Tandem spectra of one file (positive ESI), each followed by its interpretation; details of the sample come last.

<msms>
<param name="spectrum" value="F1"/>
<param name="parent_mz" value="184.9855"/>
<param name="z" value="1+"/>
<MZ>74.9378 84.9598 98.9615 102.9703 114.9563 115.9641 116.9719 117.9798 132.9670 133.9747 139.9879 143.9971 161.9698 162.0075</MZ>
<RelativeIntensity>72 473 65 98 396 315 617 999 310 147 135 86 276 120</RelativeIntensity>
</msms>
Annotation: Likely inorganic or metal-containing ion. tR 6.9 min.

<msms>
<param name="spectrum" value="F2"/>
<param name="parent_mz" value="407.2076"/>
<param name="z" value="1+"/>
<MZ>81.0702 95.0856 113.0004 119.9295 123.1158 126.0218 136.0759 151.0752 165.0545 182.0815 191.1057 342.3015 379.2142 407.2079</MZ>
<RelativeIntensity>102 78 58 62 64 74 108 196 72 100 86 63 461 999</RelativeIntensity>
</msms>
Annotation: Tentative composition C23H27N4O3+. A better scan would help confirm this. tR 6.9 min.
Assigned peaks: 81.0702 C6H9+ | 95.0856 C7H11+ | 136.0759 C8H10NO+ | 151.0752 C9H11O2+ | 165.0545 C9H9O3+ | 182.0815 C9H12NO3+ | 191.1057 C10H13N3O+• | 379.2142 C22H27N4O2+ (CO lost) | 407.2079 C23H27N4O3+ precursor

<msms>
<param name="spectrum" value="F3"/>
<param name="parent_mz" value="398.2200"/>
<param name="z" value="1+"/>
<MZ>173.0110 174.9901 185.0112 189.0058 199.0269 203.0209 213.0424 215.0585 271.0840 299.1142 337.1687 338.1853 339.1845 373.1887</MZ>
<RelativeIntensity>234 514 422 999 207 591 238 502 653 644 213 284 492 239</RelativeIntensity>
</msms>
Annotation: Unknown. tR 6.9 min.
